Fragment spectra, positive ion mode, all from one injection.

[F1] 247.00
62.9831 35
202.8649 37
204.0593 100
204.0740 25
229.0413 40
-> Reads as inorganic or metal-containing ion. This scan alone may not settle the call. Elutes at 3.6 min.

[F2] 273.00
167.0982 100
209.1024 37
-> Reads as inorganic or metal-containing ion. This scan alone may not settle the call. Elutes at 3.6 min.

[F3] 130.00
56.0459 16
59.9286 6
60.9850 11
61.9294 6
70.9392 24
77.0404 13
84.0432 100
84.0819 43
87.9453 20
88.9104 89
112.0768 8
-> Reads as inorganic or metal-containing ion. This scan alone may not settle the call. Elutes at 3.6 min.

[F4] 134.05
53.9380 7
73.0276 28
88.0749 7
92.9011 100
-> Reads as inorganic or metal-containing ion. This scan alone may not settle the call. Elutes at 3.6 min.

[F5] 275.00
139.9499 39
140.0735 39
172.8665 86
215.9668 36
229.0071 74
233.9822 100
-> Reads as inorganic or metal-containing ion. This scan alone may not settle the call. Elutes at 3.6 min.

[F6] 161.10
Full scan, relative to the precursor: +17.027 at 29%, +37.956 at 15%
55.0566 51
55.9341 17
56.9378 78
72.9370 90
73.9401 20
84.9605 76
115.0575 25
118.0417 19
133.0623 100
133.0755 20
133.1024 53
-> Reads as inorganic or metal-containing ion. This scan alone may not settle the call. Elutes at 3.6 min.

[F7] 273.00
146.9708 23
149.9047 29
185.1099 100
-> Reads as inorganic or metal-containing ion. This scan alone may not settle the call. The spectrum may be mixed. Elutes at 3.6 min.

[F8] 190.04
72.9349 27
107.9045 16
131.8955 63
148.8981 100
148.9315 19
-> Reads as inorganic or metal-containing ion. Elutes at 3.6 min.

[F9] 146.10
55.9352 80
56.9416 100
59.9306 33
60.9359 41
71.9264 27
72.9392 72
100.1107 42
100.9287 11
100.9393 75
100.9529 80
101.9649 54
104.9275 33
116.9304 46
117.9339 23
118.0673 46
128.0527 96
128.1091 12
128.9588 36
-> Reads as inorganic or metal-containing ion. This scan alone may not settle the call. Elutes at 3.6 min.

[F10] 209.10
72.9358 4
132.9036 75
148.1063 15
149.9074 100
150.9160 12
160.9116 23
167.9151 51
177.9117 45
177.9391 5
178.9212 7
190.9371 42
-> Reads as inorganic or metal-containing ion. The spectrum may be mixed. Elutes at 3.6 min.

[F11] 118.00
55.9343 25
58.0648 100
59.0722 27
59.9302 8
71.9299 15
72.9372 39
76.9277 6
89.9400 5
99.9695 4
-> Reads as inorganic or metal-containing ion. Elutes at 3.6 min.

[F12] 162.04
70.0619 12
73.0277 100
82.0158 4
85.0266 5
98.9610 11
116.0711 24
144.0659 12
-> No annotation. Elutes at 3.6 min.

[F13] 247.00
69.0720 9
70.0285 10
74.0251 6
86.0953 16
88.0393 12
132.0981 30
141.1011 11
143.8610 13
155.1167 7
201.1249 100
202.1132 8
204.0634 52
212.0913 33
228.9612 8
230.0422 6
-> Reads as inorganic or metal-containing ion. This scan alone may not settle the call. Elutes at 3.6 min.

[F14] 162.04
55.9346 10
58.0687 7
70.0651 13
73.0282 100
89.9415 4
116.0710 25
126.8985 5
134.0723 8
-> Fragments with one fitting formula: 73.0282 C3H5O2+. Elutes at 3.6 min.

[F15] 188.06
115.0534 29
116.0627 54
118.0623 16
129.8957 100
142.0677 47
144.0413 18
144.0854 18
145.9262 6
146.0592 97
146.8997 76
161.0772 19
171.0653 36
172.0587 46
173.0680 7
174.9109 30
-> Reads as inorganic or metal-containing ion. This scan alone may not settle the call. Elutes at 3.6 min.

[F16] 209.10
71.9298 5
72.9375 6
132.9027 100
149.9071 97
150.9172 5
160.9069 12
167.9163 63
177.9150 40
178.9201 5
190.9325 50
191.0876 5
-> Reads as inorganic or metal-containing ion. Elutes at 3.6 min.

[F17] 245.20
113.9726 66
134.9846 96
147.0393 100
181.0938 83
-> Reads as inorganic or metal-containing ion. This scan alone may not settle the call. Elutes at 3.6 min.

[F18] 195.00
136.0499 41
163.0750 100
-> Reads as inorganic or metal-containing ion. This scan alone may not settle the call. Elutes at 3.6 min.

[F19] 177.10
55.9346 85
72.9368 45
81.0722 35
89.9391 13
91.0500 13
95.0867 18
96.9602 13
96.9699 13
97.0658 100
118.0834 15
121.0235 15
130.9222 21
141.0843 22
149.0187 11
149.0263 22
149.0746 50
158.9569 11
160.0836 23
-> Reads as inorganic or metal-containing ion. This scan alone may not settle the call. The spectrum may be mixed. Elutes at 3.6 min.

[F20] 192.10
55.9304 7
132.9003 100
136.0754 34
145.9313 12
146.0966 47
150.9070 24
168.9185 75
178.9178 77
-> Reads as inorganic or metal-containing ion. This scan alone may not settle the call. Elutes at 3.6 min.

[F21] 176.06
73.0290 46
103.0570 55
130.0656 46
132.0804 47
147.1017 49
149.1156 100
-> Reads as inorganic or metal-containing ion. This scan alone may not settle the call. Elutes at 3.6 min.

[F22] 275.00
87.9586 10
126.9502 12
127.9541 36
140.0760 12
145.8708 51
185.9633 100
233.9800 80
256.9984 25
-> Reads as inorganic or metal-containing ion. This scan alone may not settle the call. Elutes at 3.6 min.

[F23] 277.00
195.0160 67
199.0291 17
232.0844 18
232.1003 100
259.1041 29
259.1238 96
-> Reads as inorganic or metal-containing ion. This scan alone may not settle the call. Elutes at 3.6 min.

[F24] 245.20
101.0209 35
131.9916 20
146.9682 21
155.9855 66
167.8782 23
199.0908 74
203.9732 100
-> Reads as inorganic or metal-containing ion. This scan alone may not settle the call. Elutes at 3.6 min.

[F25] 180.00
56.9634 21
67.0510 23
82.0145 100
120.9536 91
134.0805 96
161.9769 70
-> Reads as inorganic or metal-containing ion. This scan alone may not settle the call. Elutes at 3.6 min.

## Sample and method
Organism: Mus musculus
Instrument: ABI Sciex 5600 TripleTOF
Preparation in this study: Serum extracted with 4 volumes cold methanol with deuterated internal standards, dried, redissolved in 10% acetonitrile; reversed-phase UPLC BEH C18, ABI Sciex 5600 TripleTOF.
Treatment: none (chow diet)
Material: serum
Genotype: Ahr heterozygous (Ahr+/-)
Sample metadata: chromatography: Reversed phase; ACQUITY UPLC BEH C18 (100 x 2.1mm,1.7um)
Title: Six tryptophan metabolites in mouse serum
